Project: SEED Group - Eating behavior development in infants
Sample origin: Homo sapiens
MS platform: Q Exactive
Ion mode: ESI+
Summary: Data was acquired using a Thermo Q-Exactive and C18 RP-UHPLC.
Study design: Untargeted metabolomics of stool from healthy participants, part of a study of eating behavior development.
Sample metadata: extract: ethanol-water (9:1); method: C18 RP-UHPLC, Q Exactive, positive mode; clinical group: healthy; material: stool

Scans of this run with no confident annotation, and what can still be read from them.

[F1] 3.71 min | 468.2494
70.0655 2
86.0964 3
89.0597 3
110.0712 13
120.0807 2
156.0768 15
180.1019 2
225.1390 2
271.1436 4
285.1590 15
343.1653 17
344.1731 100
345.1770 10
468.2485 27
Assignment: Best ion formula, uncertain: C26H34N3O5+. A better scan would help confirm this.

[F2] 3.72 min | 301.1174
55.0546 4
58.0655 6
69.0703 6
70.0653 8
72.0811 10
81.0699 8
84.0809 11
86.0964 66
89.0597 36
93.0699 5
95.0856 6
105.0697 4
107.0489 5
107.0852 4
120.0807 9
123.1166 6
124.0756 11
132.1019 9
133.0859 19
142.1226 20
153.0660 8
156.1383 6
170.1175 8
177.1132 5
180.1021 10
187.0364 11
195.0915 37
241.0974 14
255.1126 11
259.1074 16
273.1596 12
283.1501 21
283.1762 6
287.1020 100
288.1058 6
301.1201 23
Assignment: Losses from the precursor: C2H2O to 259.1074, CH2O2 to 255.1126, C2H4O2 to 241.0974. Composition C16H17N2O4+; not identified further. A better scan would help confirm this.

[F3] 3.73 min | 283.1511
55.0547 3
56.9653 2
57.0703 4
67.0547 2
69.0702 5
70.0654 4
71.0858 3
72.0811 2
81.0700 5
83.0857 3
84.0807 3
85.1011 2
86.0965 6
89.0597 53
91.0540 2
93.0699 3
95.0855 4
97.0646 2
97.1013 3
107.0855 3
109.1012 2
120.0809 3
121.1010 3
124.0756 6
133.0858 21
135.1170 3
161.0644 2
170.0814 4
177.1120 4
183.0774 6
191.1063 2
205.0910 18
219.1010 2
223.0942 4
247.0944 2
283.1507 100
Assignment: Fragments with one fitting formula: 89.0597 C4H9O2+, 86.0965 C5H12N+, 69.0702 C5H9+.

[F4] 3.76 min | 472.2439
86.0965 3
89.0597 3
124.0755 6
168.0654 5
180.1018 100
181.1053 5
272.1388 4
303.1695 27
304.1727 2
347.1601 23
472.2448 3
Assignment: Ranked ion formulas (unconfirmed): C25H34N3O6+ (score 0.31, explains 93%).

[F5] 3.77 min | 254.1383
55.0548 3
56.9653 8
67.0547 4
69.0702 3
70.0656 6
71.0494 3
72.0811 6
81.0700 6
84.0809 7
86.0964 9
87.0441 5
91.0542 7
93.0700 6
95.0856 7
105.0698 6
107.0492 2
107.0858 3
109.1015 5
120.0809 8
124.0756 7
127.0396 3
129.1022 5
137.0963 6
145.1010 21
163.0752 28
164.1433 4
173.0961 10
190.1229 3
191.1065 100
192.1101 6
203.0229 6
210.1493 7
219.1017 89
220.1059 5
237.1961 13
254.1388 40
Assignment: Losses from the precursor: H2O + NH3 to 219.1017, C3H9NO2 to 163.0752. [M+NH4]+ of C13H16O4; best candidate, uncertain: Ibuprofen carboxy acid, CC(Cc1ccc(C(C)C(=O)O)cc1)C(=O)O.
Candidates for C13H16O4 [M+NH4]+, with the chance of each: Ibuprofen carboxy acid, CC(Cc1ccc(C(C)C(=O)O)cc1)C(=O)O: 60% | not listed: 40%

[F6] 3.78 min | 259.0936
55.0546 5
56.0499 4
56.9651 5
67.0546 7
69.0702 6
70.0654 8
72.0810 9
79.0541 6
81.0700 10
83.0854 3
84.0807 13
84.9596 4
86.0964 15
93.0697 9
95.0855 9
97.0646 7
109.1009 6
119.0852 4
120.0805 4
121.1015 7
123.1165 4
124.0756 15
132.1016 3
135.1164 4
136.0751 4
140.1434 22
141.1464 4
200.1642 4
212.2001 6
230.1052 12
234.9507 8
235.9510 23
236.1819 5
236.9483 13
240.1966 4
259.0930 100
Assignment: Fragments with one fitting formula: 86.0964 C5H12N+, 84.0807 C5H10N+, 81.0700 C6H9+.

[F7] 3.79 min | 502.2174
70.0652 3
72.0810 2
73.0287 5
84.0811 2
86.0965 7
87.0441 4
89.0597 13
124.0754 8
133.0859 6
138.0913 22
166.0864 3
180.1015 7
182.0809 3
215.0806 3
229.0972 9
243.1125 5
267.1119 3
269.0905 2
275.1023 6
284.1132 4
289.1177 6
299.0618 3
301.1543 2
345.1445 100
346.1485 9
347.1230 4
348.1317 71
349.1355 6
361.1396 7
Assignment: Fragments with one fitting formula: 89.0597 C4H9O2+, 86.0965 C5H12N+. Ranked ion formulas (unconfirmed): C25H32N3O8+ (score 0.09, explains 96%).

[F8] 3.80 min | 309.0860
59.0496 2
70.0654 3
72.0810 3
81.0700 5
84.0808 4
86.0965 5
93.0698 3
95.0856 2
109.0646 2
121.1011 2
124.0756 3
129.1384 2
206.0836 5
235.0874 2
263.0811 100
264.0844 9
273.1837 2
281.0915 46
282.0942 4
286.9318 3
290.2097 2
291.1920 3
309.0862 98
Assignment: Losses from the precursor: CO to 281.0915, CH2O2 to 263.0811. Likely Flazin, O=C(O)c1cc2c([nH]c3ccccc32)c(-c2ccc(CO)o2)n1 (C17H12N2O4, [M+H]+).
Candidates for C17H12N2O4 [M+H]+, with the chance of each: Flazin, O=C(O)c1cc2c([nH]c3ccccc32)c(-c2ccc(CO)o2)n1: 73% | not listed: 27%

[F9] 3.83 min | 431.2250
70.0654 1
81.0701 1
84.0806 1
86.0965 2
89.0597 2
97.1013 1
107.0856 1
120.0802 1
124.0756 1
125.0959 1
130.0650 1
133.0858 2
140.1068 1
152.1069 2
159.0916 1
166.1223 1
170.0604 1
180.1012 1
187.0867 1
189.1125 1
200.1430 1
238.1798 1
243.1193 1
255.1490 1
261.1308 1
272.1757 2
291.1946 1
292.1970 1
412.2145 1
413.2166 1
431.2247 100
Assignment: Losses from the precursor: H2O to 413.2166. Fragments with one fitting formula: 159.0916 C10H11N2+, 89.0597 C4H9O2+, 86.0965 C5H12N+.

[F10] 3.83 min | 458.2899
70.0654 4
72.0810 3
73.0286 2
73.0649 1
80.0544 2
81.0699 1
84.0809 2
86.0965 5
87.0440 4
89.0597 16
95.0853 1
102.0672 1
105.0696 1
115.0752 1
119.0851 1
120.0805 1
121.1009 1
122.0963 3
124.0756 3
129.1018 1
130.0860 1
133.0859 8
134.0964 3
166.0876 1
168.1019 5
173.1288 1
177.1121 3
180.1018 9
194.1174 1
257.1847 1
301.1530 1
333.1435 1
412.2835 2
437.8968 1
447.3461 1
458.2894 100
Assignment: Losses from the precursor: CH2O2 to 412.2835. Best ion formula, uncertain: C27H40NO5+.

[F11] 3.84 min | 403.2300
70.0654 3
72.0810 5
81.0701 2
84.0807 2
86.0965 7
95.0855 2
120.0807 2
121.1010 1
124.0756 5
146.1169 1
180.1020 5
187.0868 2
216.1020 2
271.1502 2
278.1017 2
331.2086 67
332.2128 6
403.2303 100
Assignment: Fragments with one fitting formula: 86.0965 C5H12N+, 72.0810 C4H10N+.

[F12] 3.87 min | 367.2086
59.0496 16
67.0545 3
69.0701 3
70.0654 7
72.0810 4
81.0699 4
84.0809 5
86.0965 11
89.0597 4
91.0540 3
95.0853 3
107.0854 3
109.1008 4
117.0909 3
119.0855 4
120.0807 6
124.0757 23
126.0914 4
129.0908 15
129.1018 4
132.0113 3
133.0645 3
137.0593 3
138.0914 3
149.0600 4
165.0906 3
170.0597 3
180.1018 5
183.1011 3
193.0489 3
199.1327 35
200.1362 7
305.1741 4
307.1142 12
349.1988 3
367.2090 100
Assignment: Fragments with one fitting formula: 86.0965 C5H12N+, 70.0654 C4H8N+, 59.0496 C3H7O+.

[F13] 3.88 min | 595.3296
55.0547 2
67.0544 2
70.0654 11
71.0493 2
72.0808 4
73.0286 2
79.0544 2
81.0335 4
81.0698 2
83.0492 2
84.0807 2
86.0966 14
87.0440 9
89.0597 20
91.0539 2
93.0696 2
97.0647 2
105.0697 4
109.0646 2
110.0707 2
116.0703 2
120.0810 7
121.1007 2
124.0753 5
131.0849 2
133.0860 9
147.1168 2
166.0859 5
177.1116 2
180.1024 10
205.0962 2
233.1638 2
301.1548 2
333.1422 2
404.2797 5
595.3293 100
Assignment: Fragments with one fitting formula: 89.0597 C4H9O2+, 86.0966 C5H12N+, 70.0654 C4H8N+.

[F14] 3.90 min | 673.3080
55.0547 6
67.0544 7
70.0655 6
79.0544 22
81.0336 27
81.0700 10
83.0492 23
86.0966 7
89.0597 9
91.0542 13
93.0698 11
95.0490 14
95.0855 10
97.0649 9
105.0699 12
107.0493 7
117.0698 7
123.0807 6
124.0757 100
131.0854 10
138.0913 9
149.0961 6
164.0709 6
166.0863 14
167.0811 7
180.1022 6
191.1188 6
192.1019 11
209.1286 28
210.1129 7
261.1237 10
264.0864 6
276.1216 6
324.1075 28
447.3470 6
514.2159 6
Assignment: Fragments with one fitting formula: 83.0492 C5H7O+, 81.0336 C5H5O+, 79.0544 C6H7+.

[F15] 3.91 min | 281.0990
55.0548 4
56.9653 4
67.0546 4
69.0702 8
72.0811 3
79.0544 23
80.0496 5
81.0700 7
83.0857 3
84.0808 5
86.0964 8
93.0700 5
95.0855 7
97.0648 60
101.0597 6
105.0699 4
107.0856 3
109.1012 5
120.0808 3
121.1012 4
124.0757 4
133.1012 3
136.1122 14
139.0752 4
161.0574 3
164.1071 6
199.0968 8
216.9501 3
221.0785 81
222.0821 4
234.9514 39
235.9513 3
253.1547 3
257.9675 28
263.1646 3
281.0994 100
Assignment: Losses from the precursor: C2H4O2 to 221.0785. Fragments: 221.0785 C10H14NaO4+, 199.0968 C10H15O4+, 97.0648 C6H9O+, 95.0855 C7H11+, 79.0544 C6H7+, 69.0702 C5H9+. Likely formula C12H18O6 ([M+Na]+, ion C12H18NaO6+).
Candidates for C12H18O6 [M+Na]+, with the chance of each: (2,3-diacetyloxycyclohexyl) acetate, CC(=O)OC1CCCC(OC(C)=O)C1OC(C)=O: 6% | [(2R,3S)-2,3-diacetyloxyhex-5-enyl] acetate, C=CCC(OC(C)=O)C(COC(C)=O)OC(C)=O: 4% | not listed: 90%

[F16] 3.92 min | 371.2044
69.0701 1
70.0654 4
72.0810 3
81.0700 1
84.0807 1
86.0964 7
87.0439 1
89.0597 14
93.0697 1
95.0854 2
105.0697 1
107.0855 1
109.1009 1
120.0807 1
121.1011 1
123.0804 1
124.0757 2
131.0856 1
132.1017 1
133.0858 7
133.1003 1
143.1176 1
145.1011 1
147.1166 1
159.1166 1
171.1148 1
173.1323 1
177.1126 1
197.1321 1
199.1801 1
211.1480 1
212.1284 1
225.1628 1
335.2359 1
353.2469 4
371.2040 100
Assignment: Fragments with one fitting formula: 89.0597 C4H9O2+, 86.0964 C5H12N+, 70.0654 C4H8N+.
